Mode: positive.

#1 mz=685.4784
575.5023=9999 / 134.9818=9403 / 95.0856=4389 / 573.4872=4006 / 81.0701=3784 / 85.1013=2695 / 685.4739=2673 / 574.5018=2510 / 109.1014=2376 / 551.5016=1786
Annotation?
C36H71NaO8P+; most likely C36H71O8P as [M+Na]+. No structure assigned. Eluted at 416 s.
Fragment ions: m/z 685.4739 precursor | m/z 575.5023 C35H68NaO4+ (CH3O4P lost) | m/z 573.4872 C35H66NaO4+ (CH5O4P lost) | m/z 134.9818 CH5NaO4P+ | m/z 109.1014 C8H13+ | m/z 95.0856 C7H11+ | m/z 85.1013 C6H13+ | m/z 81.0701 C6H9+
Ranked candidates for C36H71O8P [M+Na]+: CCCCCCCCCCCCCCCC(=O)OCC(COP(=O)(O)OC)OC(=O)CCCCCCCCCCCCCCC (30%) | CCCCCCCCCCCCCCCCC(=O)OC(COC(=O)CCCCCCCCCCCCCC)COP(=O)(O)OC (5%) | CCCCCCCCCCCCCCCCCCCC(=O)OC(COC(=O)CCCCCCCCCCC)COP(=O)(O)OC (4%) | CCCCCCCCCCCCCCCCCC(=O)OC(COC(=O)CCCCCCCCCCCCC)COP(=O)(O)OC (4%) | CCCCCCCCCCCCCCCCCCC(=O)OC(COC(=O)CCCCCCCCCCCC)COP(=O)(O)OC (3%) | not listed (54%)

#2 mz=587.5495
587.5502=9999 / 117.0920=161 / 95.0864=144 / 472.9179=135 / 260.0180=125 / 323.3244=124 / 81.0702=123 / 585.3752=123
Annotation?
Best ion formula, uncertain: C36H72N2NaO2+. This ion alone may not settle the call. Eluted at 418 s.

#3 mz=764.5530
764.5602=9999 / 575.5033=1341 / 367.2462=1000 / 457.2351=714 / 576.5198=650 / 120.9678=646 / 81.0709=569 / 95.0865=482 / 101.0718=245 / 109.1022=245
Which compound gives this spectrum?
Fragments with one fitting formula: 101.0718 C4H9N2O+. Eluted at 419 s.

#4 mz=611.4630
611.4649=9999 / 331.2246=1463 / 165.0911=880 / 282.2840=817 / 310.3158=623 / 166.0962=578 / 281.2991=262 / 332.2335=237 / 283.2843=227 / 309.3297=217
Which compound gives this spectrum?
Best ion formula, uncertain: C37H64NaO5+. Eluted at 419 s.
Fragment ions: m/z 611.4649 precursor | m/z 331.2246 C19H32NaO3+ | m/z 165.0911 C10H13O2+

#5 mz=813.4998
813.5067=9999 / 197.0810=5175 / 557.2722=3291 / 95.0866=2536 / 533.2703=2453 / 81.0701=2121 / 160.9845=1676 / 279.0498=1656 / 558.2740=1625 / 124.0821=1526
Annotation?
Fragments with one fitting formula: 81.0701 C6H9+. Eluted at 420 s.

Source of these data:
Organism: Zea mays with Bacillus subtilis
Acquired on: Q-Exactive
Preparation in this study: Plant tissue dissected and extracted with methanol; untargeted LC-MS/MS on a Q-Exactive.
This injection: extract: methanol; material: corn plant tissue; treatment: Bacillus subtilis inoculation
Study: Corn-Bacillus Interaction V
Accession: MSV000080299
